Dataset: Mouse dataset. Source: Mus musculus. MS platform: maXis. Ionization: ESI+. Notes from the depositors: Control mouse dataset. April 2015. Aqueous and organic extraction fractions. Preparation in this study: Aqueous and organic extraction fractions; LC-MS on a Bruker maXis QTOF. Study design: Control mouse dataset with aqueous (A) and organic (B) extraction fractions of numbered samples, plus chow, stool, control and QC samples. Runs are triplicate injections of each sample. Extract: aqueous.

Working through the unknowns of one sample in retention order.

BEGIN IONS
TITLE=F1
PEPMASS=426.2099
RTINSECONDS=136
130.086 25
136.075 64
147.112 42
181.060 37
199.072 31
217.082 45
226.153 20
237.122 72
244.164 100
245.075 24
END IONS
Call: By mass alone: 147.112 C6H15N2O2+. No confident formula. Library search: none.

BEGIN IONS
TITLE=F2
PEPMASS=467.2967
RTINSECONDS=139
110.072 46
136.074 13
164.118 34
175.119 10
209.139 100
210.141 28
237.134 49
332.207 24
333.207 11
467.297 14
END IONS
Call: Tentative composition C22H39N6O5+. Estimated probability 0.59.
Assigned peaks: 467.297 = precursor; 332.207 = C17H26N5O2+; 237.134 = C11H17N4O2+; 175.119 = C6H15N4O2+; 164.118 = C9H14N3+; 110.072 = C5H8N3+

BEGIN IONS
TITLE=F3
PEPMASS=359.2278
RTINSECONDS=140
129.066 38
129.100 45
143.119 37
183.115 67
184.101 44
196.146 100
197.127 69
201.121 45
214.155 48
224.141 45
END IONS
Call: No confident formula. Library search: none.

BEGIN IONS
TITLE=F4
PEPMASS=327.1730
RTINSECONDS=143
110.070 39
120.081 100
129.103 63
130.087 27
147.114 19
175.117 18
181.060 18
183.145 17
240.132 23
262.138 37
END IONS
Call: By mass alone: 130.087 C6H12NO2+, 120.081 C8H10N+. Commonly read as 120.081 (phenylalanine immonium), though other structures fit. No confident formula. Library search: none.

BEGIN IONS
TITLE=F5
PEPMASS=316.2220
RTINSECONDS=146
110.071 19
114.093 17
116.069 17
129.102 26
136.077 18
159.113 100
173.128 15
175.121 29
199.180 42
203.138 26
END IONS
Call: By mass alone: 110.071 C5H8N3+. Commonly read as 110.071 (histidine immonium), though other structures fit. Candidate ion formulas, none certain: C15H30N3O4+ (score 0.23, explains 58%). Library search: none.

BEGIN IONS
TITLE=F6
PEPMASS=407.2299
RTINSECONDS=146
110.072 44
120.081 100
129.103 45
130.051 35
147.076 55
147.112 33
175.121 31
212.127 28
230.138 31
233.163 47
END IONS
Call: By mass alone: 147.112 C6H15N2O2+, 120.081 C8H10N+. Commonly read as 120.081 (phenylalanine immonium), though other structures fit. No confident formula. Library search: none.

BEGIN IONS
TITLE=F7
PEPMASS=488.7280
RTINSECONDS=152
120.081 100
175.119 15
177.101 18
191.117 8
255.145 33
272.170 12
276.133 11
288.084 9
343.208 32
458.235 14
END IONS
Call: By mass alone: 120.081 C8H10N+. Commonly read as 120.081 (phenylalanine immonium), though other structures fit. No confident formula. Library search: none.

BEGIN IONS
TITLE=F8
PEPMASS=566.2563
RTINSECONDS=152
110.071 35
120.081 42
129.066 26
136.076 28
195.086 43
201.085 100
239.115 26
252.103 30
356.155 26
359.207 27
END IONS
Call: By mass alone: 136.076 C8H10NO+, 120.081 C8H10N+. Commonly read as 136.076 (tyrosine immonium), 120.081 (phenylalanine immonium), though other structures fit. No confident formula. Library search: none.

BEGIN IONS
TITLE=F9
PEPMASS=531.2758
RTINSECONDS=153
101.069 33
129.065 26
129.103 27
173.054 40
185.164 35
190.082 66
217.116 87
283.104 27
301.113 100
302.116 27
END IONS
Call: By mass alone: 173.054 C6H9N2O4+. No confident formula. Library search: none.

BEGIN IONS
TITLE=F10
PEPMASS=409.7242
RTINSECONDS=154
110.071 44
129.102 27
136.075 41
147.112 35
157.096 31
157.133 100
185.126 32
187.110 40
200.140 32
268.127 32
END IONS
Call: By mass alone: 147.112 C6H15N2O2+. No confident formula. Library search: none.

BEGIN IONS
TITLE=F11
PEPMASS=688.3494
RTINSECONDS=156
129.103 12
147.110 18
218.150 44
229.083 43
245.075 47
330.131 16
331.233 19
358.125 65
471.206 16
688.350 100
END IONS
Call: No confident formula. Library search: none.

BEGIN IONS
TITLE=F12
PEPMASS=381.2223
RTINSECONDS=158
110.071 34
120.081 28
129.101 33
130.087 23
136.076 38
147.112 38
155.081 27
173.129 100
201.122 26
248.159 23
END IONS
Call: By mass alone: 147.112 C6H15N2O2+, 120.081 C8H10N+. Commonly read as 120.081 (phenylalanine immonium), though other structures fit. No confident formula. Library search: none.

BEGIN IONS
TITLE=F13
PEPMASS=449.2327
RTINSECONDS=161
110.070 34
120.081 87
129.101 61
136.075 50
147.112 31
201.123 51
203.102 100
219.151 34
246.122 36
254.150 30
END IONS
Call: By mass alone: 147.112 C6H15N2O2+, 120.081 C8H10N+. Commonly read as 120.081 (phenylalanine immonium), though other structures fit. No confident formula. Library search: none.

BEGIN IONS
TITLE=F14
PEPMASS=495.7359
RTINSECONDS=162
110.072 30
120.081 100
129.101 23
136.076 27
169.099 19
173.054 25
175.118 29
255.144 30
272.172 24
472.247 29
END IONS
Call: By mass alone: 173.054 C6H9N2O4+, 120.081 C8H10N+. Commonly read as 120.081 (phenylalanine immonium), though other structures fit. No confident formula. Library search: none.

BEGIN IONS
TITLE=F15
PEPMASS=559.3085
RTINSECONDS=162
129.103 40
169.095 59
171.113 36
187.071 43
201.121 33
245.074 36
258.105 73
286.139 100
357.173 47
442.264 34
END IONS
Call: By mass alone: 129.103 C6H13N2O+. No confident formula. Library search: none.
